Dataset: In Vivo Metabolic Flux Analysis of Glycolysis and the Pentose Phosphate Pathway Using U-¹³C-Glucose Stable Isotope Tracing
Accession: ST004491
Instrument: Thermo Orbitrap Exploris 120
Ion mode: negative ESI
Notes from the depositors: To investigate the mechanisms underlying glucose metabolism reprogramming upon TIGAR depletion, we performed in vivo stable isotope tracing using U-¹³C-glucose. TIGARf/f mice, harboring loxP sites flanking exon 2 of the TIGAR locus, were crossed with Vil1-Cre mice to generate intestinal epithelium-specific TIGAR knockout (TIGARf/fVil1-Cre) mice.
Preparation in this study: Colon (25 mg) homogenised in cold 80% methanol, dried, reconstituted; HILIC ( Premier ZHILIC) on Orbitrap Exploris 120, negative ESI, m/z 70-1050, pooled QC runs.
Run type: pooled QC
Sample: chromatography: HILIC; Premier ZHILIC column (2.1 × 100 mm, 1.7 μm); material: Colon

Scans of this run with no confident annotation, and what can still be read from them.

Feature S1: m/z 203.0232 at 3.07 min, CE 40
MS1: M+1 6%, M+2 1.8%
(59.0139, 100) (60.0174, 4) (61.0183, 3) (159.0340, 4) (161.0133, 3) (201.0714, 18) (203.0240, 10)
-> Low-mass fragments fit 59.0139 C2H3O2-. Ranked ion formulas (unconfirmed): C4H11O7S- (44% of fragment height). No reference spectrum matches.

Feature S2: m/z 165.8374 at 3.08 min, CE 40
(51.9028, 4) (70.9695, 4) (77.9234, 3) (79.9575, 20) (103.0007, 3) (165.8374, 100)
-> Likely inorganic or metal-containing ion.

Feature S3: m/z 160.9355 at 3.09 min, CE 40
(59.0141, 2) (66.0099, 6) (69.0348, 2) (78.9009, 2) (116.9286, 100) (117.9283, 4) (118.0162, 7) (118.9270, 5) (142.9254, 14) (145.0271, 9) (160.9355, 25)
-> Likely inorganic or metal-containing ion.

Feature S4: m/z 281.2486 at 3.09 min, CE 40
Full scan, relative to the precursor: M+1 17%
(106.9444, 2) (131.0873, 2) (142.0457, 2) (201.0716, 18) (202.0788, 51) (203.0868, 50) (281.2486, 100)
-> Composition C18H33O2-; not identified further. Much of the strong signal is not assigned to this ion.

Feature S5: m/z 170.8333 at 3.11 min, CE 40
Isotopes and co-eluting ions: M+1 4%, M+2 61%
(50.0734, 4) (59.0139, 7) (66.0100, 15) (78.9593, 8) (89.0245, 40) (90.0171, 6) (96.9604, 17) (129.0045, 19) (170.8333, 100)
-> Formula: undetermined. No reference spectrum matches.

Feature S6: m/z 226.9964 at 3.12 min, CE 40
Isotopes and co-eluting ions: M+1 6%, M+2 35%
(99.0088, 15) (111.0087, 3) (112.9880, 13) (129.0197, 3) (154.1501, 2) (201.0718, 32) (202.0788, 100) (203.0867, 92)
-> Best ion formula, uncertain: C6H8ClO7-. This ion alone may not settle the call. Much of the strong signal is not assigned to this ion.

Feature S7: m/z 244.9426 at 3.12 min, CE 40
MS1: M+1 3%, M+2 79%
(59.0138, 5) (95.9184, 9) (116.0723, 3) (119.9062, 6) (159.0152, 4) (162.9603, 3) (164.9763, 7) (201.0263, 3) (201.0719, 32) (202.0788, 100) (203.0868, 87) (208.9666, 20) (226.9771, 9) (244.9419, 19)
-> Losses from the precursor: HCl to 208.9666. Formula: undetermined. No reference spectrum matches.

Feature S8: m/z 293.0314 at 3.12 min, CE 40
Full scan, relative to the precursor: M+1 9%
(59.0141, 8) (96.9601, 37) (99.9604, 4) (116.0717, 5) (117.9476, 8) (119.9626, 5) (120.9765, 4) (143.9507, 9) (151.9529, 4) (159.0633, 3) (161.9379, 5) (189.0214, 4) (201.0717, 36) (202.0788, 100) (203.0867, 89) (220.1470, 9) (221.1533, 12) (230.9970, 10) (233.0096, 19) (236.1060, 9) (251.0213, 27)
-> Losses from the precursor: C2H2O to 251.0213, C2H4O2 to 233.0096. Low-mass fragments fit 59.0141 C2H3O2-. Formula: undetermined. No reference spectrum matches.

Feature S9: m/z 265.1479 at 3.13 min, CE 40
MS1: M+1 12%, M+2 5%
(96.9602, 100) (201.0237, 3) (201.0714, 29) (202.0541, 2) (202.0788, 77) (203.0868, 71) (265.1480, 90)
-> [M-H]- of C12H26O4S; probably Dodecyl sulfate, CCCCCCCCCCCCOS(=O)(=O)O or a near isomer.

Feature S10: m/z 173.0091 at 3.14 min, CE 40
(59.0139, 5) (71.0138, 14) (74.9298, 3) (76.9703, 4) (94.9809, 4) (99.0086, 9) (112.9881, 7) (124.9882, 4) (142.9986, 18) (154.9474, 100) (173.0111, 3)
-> Composition C6H5O6-; not identified further. The spectrum may be mixed.

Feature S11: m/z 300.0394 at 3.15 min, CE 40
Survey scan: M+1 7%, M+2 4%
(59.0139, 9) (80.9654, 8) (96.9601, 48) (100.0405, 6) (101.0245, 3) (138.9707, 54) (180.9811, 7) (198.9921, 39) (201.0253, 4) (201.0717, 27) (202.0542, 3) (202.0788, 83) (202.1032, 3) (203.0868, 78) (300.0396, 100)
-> Composition C8H14NO9S-; not identified further.

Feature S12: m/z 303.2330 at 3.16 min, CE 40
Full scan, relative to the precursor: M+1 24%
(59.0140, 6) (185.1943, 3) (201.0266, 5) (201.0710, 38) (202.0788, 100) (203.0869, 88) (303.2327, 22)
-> Best ion formula, uncertain: C20H31O2-. Much of the strong signal is not assigned to this ion.

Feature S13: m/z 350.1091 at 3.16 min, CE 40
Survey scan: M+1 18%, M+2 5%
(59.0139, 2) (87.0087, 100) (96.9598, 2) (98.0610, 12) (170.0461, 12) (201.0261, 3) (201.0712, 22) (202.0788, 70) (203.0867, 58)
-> Best ion formula, uncertain: C13H20NO10-.

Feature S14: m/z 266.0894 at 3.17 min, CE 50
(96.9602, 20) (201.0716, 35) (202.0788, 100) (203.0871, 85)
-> Best ion formula, uncertain: C10H12N5O4-. Much of the strong signal is not assigned to this ion. The spectrum may be mixed.

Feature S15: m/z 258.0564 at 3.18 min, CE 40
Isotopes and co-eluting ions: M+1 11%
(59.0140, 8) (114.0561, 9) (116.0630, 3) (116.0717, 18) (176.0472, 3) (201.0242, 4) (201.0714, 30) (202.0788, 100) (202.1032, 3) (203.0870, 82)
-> Low-mass fragments fit 116.0717 C5H10NO2-, 114.0561 C5H8NO2-, 59.0140 C2H3O2-. Formula: undetermined. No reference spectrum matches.
